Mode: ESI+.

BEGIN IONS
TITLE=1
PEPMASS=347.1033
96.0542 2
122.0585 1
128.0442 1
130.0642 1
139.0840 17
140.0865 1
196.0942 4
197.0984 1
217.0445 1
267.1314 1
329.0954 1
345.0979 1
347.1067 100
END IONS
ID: Ion formula probably C15H20N2NaO4S+. This ion alone may not settle the call. Retention time: 4.8 min.
Peak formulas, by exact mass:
- 130.0642: C9H8N+
- 139.0840: C5H12N2NaO+
- 196.0942: C8H15NNaO3+
- 217.0445: C11H9N2OS+
- 329.0954: C15H18N2NaO3S+ (loss of H2O)
- 347.1067: C15H20N2NaO4S+ precursor

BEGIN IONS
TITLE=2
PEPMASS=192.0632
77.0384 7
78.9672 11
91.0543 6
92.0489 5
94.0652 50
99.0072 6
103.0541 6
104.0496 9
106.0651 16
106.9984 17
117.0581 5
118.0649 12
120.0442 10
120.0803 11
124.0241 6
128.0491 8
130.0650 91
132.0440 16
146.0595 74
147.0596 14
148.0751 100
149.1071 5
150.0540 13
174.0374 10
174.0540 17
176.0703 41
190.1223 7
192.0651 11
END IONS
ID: C10H10NO3+; most likely C10H9NO3 as [M+H]+. No structure assigned. Retention time: 4.8 min.
Peak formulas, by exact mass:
- 77.0384: C6H5+
- 91.0543: C7H7+
- 92.0489: C6H6N+
- 94.0652: C6H8N+ (loss of C4H2O3)
- 99.0072: C4H3O3+ (loss of C6H7N)
- 103.0541: C8H7+ (loss of C2H3NO3)
- 104.0496: C7H6N+ (loss of C3H4O3)
- 106.0651: C7H8N+ (loss of C3H2O3)
- 118.0649: C8H8N+ (loss of C2H2O3)
- 120.0442: C7H6NO+ (loss of C3H4O2)
- 120.0803: C8H10N+ (loss of C2O3)
- 128.0491: C9H6N+ (loss of CH2O2 + H2O)
- 130.0650: C9H8N+ (loss of CH2O3)
- 132.0440: C8H6NO+ (loss of C2H4O2)
- 146.0595: C9H8NO+ (loss of CH2O2)
- 148.0751: C9H10NO+ (loss of CO2)
- 150.0540: C8H8NO2+ (loss of C2H2O)
- 174.0540: C10H8NO2+ (loss of H2O)
- 192.0651: C10H10NO3+ precursor

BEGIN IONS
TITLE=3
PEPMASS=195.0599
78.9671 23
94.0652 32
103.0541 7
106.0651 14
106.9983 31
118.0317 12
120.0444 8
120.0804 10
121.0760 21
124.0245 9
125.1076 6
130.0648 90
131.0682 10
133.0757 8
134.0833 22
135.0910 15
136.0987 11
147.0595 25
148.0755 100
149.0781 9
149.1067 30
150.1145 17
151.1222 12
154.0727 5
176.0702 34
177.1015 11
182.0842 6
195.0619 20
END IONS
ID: The ion is C6H15N2OS2+. This scan alone may not settle the call. Some main peaks are unassigned, so the spectrum may be mixed. Retention time: 4.8 min.

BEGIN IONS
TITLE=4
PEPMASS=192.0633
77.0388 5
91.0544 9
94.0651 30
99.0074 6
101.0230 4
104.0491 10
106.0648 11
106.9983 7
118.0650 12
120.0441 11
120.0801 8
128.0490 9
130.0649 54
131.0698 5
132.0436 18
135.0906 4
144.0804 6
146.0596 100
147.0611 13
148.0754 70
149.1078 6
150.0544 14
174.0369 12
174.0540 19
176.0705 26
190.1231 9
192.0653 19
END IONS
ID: C10H10NO3+; most likely C10H9NO3 as [M+H]+. No structure assigned. Retention time: 4.8 min.
Peak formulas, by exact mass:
- 77.0388: C6H5+
- 91.0544: C7H7+
- 94.0651: C6H8N+ (loss of C4H2O3)
- 99.0074: C4H3O3+ (loss of C6H7N)
- 101.0230: C4H5O3+ (loss of C6H5N)
- 104.0491: C7H6N+ (loss of C3H4O3)
- 106.0648: C7H8N+ (loss of C3H2O3)
- 118.0650: C8H8N+ (loss of C2H2O3)
- 120.0441: C7H6NO+ (loss of C3H4O2)
- 120.0801: C8H10N+ (loss of C2O3)
- 128.0490: C9H6N+ (loss of CH2O2 + H2O)
- 130.0649: C9H8N+ (loss of CH2O3)
- 132.0436: C8H6NO+ (loss of C2H4O2)
- 146.0596: C9H8NO+ (loss of CH2O2)
- 148.0754: C9H10NO+ (loss of CO2)
- 150.0544: C8H8NO2+ (loss of C2H2O)
- 174.0540: C10H8NO2+ (loss of H2O)
- 192.0653: C10H10NO3+ precursor

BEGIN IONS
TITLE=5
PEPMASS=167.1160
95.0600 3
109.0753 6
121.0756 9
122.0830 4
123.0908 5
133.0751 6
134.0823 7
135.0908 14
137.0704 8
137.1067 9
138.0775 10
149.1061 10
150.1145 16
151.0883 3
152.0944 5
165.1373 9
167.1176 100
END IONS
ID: C9H15N2O+; most likely C9H14N2O as [M+H]+. No structure assigned. Retention time: 4.9 min.
Peak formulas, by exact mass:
- 95.0600: C5H7N2+ (loss of C4H8O)
- 109.0753: C6H9N2+ (loss of C3H6O)
- 121.0756: C7H9N2+ (loss of C2H6O)
- 123.0908: C7H11N2+ (loss of C2H4O)
- 133.0751: C8H9N2+ (loss of CH6O)
- 135.0908: C8H11N2+ (loss of CH4O)
- 137.0704: C7H9N2O+ (loss of C2H6)
- 137.1067: C8H13N2+ (loss of CH2O)
- 149.1061: C9H13N2+ (loss of H2O)
- 167.1176: C9H15N2O+ precursor

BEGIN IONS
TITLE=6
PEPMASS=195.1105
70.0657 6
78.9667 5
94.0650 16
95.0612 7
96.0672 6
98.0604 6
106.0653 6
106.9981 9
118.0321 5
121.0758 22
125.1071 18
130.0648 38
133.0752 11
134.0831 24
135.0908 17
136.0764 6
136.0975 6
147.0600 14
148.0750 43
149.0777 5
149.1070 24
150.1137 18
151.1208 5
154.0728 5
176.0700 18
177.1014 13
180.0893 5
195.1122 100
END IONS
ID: C10H15N2O2+; most likely C10H14N2O2 as [M+H]+. No structure assigned. Retention time: 4.9 min.
Peak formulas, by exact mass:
- 70.0657: C4H8N+
- 94.0650: C6H8N+
- 95.0612: C5H7N2+
- 98.0604: C5H8NO+ (loss of C5H7NO)
- 106.0653: C7H8N+ (loss of C3H7NO2)
- 121.0758: C7H9N2+ (loss of C3H6O2)
- 125.1071: C7H13N2+ (loss of C3H2O2)
- 130.0648: C9H8N+ (loss of CH7NO2)
- 133.0752: C8H9N2+ (loss of C2H6O2)
- 135.0908: C8H11N2+ (loss of C2H4O2)
- 136.0764: C8H10NO+ (loss of C2H5NO)
- 148.0750: C9H10NO+ (loss of CH5NO)
- 149.1070: C9H13N2+ (loss of CH2O2)
- 177.1014: C10H13N2O+ (loss of H2O)
- 195.1122: C10H15N2O2+ precursor

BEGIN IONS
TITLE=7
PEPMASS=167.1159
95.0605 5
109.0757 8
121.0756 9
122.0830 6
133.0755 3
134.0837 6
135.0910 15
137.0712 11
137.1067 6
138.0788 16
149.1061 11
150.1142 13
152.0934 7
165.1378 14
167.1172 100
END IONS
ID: C9H15N2O+; most likely C9H14N2O as [M+H]+. No structure assigned. Retention time: 4.9 min.
Peak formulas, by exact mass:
- 95.0605: C5H7N2+ (loss of C4H8O)
- 109.0757: C6H9N2+ (loss of C3H6O)
- 121.0756: C7H9N2+ (loss of C2H6O)
- 133.0755: C8H9N2+ (loss of CH6O)
- 135.0910: C8H11N2+ (loss of CH4O)
- 137.0712: C7H9N2O+ (loss of C2H6)
- 137.1067: C8H13N2+ (loss of CH2O)
- 149.1061: C9H13N2+ (loss of H2O)
- 167.1172: C9H15N2O+ precursor

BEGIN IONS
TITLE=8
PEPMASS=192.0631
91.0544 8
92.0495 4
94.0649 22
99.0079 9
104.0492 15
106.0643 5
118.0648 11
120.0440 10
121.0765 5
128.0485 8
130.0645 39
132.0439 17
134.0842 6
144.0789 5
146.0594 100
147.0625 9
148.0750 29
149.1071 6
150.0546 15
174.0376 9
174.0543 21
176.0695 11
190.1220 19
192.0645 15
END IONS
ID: C10H10NO3+; most likely C10H9NO3 as [M+H]+. No structure assigned. Retention time: 4.9 min.
Peak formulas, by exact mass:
- 91.0544: C7H7+
- 92.0495: C6H6N+
- 94.0649: C6H8N+ (loss of C4H2O3)
- 99.0079: C4H3O3+ (loss of C6H7N)
- 104.0492: C7H6N+ (loss of C3H4O3)
- 106.0643: C7H8N+ (loss of C3H2O3)
- 118.0648: C8H8N+ (loss of C2H2O3)
- 120.0440: C7H6NO+ (loss of C3H4O2)
- 128.0485: C9H6N+ (loss of CH2O2 + H2O)
- 130.0645: C9H8N+ (loss of CH2O3)
- 132.0439: C8H6NO+ (loss of C2H4O2)
- 146.0594: C9H8NO+ (loss of CH2O2)
- 148.0750: C9H10NO+ (loss of CO2)
- 150.0546: C8H8NO2+ (loss of C2H2O)
- 174.0543: C10H8NO2+ (loss of H2O)
- 192.0645: C10H10NO3+ precursor

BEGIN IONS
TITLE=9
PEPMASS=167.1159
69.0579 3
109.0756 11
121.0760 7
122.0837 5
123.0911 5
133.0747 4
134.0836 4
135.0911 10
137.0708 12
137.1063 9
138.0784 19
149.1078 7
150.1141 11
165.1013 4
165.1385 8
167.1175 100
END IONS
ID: Mass differences fit CH2O to 137.1063. Retention time: 4.9 min.

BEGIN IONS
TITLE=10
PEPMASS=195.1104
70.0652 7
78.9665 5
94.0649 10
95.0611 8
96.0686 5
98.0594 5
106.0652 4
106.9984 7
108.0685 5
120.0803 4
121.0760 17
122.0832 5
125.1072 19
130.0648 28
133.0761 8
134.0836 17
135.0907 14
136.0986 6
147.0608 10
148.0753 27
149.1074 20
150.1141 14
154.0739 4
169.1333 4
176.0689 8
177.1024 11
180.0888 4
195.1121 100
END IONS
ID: C10H15N2O2+; most likely C10H14N2O2 as [M+H]+. No structure assigned. Retention time: 4.9 min.
Peak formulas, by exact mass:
- 70.0652: C4H8N+
- 94.0649: C6H8N+
- 95.0611: C5H7N2+
- 98.0594: C5H8NO+ (loss of C5H7NO)
- 106.0652: C7H8N+ (loss of C3H7NO2)
- 120.0803: C8H10N+ (loss of C2H5NO2)
- 121.0760: C7H9N2+ (loss of C3H6O2)
- 125.1072: C7H13N2+ (loss of C3H2O2)
- 130.0648: C9H8N+ (loss of CH7NO2)
- 133.0761: C8H9N2+ (loss of C2H6O2)
- 135.0907: C8H11N2+ (loss of C2H4O2)
- 148.0753: C9H10NO+ (loss of CH5NO)
- 149.1074: C9H13N2+ (loss of CH2O2)
- 177.1024: C10H13N2O+ (loss of H2O)
- 195.1121: C10H15N2O2+ precursor

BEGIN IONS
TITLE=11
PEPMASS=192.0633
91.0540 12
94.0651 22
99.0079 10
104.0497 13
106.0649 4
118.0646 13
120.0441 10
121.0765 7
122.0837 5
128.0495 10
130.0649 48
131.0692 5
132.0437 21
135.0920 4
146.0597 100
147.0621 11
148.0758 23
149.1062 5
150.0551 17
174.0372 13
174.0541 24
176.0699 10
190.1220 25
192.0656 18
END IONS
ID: Small ions: 99.0079 C4H3O3+, 94.0651 C6H8N+, 91.0540 C7H7+. Retention time: 4.9 min.

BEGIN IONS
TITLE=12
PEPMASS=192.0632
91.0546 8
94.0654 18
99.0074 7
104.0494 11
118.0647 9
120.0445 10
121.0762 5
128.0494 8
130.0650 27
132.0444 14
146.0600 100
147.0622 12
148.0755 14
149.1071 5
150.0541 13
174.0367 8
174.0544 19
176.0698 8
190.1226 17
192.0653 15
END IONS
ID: Small ions: 94.0654 C6H8N+, 91.0546 C7H7+. Retention time: 4.9 min.

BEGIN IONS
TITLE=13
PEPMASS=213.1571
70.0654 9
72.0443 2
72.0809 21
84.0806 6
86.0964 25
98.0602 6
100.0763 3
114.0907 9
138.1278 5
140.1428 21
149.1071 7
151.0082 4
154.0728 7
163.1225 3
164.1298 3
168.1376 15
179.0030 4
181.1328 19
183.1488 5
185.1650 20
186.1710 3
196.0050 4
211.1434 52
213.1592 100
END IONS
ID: The ion is C11H21N2O2+. Retention time: 5.0 min.
Peak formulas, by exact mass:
- 70.0654: C4H8N+
- 72.0443: C3H6NO+
- 72.0809: C4H10N+
- 84.0806: C5H10N+
- 86.0964: C5H12N+
- 98.0602: C5H8NO+
- 100.0763: C5H10NO+
- 114.0907: C6H12NO+ (loss of C5H9NO)
- 138.1278: C9H16N+ (loss of C2H5NO2)
- 140.1428: C9H18N+ (loss of C2H3NO2)
- 149.1071: C9H13N2+ (loss of C2H8O2)
- 163.1225: C10H15N2+ (loss of CH6O2)
- 168.1376: C10H18NO+ (loss of CH3NO)
- 181.1328: C10H17N2O+ (loss of CH4O)
- 183.1488: C10H19N2O+ (loss of CH2O)
- 185.1650: C10H21N2O+ (loss of CO)
- 213.1592: C11H21N2O2+ precursor

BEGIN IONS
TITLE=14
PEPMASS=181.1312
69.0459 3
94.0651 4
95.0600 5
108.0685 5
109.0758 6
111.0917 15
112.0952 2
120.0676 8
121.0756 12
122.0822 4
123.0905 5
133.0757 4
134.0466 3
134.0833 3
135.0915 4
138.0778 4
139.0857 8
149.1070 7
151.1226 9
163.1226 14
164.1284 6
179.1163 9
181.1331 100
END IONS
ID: C10H17N2O+; most likely C10H16N2O as [M+H]+. No structure assigned. Retention time: 5.0 min.
Peak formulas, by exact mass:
- 69.0459: C3H5N2+
- 94.0651: C6H8N+ (loss of C4H9NO)
- 95.0600: C5H7N2+ (loss of C5H10O)
- 109.0758: C6H9N2+ (loss of C4H8O)
- 111.0917: C6H11N2+ (loss of C4H6O)
- 121.0756: C7H9N2+ (loss of C3H8O)
- 123.0905: C7H11N2+ (loss of C3H6O)
- 133.0757: C8H9N2+ (loss of C2H8O)
- 135.0915: C8H11N2+ (loss of C2H6O)
- 139.0857: C7H11N2O+ (loss of C3H6)
- 149.1070: C9H13N2+ (loss of CH4O)
- 151.1226: C9H15N2+ (loss of CH2O)
- 163.1226: C10H15N2+ (loss of H2O)
- 181.1331: C10H17N2O+ precursor

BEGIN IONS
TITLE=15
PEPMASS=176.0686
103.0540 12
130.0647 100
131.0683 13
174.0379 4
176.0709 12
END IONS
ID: [M+H]+ of C10H9NO2, probably Indole-3-acetic acid, O=C(O)Cc1c[nH]c2ccccc12. Retention time: 5.0 min.
Possible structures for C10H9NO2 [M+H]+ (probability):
- Indole-3-acetic acid, O=C(O)Cc1c[nH]c2ccccc12, p=71%
- something else, p=29%
Peak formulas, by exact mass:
- 103.0540: C8H7+ (loss of C2H3NO2)
- 130.0647: C9H8N+ indolylmethyl (quinolinium)
- 176.0709: C10H10NO2+ precursor

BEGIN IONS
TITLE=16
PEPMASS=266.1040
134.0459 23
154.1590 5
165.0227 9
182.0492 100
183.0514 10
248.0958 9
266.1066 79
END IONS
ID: [M+H]+ of C11H15N5OS, probably CSc1nc(NCC=C(C)CO)c2[nH]cnc2n1. Likely class: Imidazopyrimidines. Retention time: 5.0 min.
Possible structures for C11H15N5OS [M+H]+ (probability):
- CSc1nc(NCC=C(C)CO)c2[nH]cnc2n1, p=73%
- something else, p=27%
Peak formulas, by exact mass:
- 134.0459: C5H4N5+
- 165.0227: C6H5N4S+ (piece *c1nc(SC)nc2nc[nH]c12)
- 182.0492: C6H8N5S+ (piece *Nc1nc(SC)nc2nc[nH]c12)
- 248.0958: C11H14N5S+ (loss of H2O)
- 266.1066: C11H16N5OS+ precursor

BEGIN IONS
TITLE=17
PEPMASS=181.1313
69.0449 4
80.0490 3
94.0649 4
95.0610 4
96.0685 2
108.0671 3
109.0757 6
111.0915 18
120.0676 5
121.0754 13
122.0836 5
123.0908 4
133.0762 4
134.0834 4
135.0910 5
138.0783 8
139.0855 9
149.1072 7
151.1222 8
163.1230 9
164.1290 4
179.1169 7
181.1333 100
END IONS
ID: C10H17N2O+; most likely C10H16N2O as [M+H]+. No structure assigned. Retention time: 5.0 min.
Peak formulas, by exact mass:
- 69.0449: C3H5N2+
- 80.0490: C5H6N+
- 94.0649: C6H8N+ (loss of C4H9NO)
- 95.0610: C5H7N2+ (loss of C5H10O)
- 109.0757: C6H9N2+ (loss of C4H8O)
- 111.0915: C6H11N2+ (loss of C4H6O)
- 121.0754: C7H9N2+ (loss of C3H8O)
- 123.0908: C7H11N2+ (loss of C3H6O)
- 133.0762: C8H9N2+ (loss of C2H8O)
- 135.0910: C8H11N2+ (loss of C2H6O)
- 139.0855: C7H11N2O+ (loss of C3H6)
- 149.1072: C9H13N2+ (loss of CH4O)
- 151.1222: C9H15N2+ (loss of CH2O)
- 163.1230: C10H15N2+ (loss of H2O)
- 181.1333: C10H17N2O+ precursor

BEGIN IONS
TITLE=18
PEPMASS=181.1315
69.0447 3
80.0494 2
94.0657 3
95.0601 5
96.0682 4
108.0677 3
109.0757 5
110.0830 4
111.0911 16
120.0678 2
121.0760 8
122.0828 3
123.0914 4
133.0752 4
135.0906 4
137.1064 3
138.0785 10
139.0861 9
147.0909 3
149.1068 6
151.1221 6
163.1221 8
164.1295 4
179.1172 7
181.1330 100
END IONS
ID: C10H17N2O+; most likely C10H16N2O as [M+H]+. No structure assigned. Retention time: 5.0 min.
Peak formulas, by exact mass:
- 69.0447: C3H5N2+
- 80.0494: C5H6N+
- 94.0657: C6H8N+ (loss of C4H9NO)
- 95.0601: C5H7N2+ (loss of C5H10O)
- 109.0757: C6H9N2+ (loss of C4H8O)
- 111.0911: C6H11N2+ (loss of C4H6O)
- 121.0760: C7H9N2+ (loss of C3H8O)
- 123.0914: C7H11N2+ (loss of C3H6O)
- 133.0752: C8H9N2+ (loss of C2H8O)
- 135.0906: C8H11N2+ (loss of C2H6O)
- 137.1064: C8H13N2+ (loss of C2H4O)
- 139.0861: C7H11N2O+ (loss of C3H6)
- 147.0909: C9H11N2+ (loss of CH6O)
- 149.1068: C9H13N2+ (loss of CH4O)
- 151.1221: C9H15N2+ (loss of CH2O)
- 163.1221: C10H15N2+ (loss of H2O)
- 181.1330: C10H17N2O+ precursor

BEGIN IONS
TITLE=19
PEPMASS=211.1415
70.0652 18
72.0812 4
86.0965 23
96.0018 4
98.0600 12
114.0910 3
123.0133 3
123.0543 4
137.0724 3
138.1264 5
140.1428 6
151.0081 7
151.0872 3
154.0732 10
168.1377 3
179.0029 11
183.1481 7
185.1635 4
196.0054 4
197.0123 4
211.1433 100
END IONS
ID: [M+H]+ of C11H18N2O2; a weak lead is Cyclo(proline-leucine), CC(C)CC1NC(=O)C2CCCN2C1=O or something close to it. Retention time: 5.0 min.
Possible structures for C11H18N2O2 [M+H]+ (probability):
- Cyclo(proline-leucine), CC(C)CC1NC(=O)C2CCCN2C1=O, p=24%
- something else, p=76%
Peak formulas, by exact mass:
- 70.0652: C4H8N+
- 72.0812: C4H10N+
- 86.0965: C5H12N+
- 98.0600: C5H8NO+
- 114.0910: C6H12NO+ (loss of C5H7NO)
- 123.0543: C6H7N2O+ (loss of C5H12O)
- 138.1264: C9H16N+ (loss of C2H3NO2)
- 140.1428: C9H18N+ (loss of C2HNO2)
- 151.0872: C8H11N2O+ (loss of C3H8O)
- 168.1377: C10H18NO+ (loss of HNCO)
- 183.1481: C10H19N2O+ (loss of CO)
- 211.1433: C11H19N2O2+ precursor

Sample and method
Organism: Burkholderia
Instrument: impact
Medium: LB
Strain: Burkholderia cenocepacia K56-2
Extract: ethyl acetate
Time: 48 h
Title: Burkholderia trimethoprim LB
Tags: Burkholderia, Trimethoprim
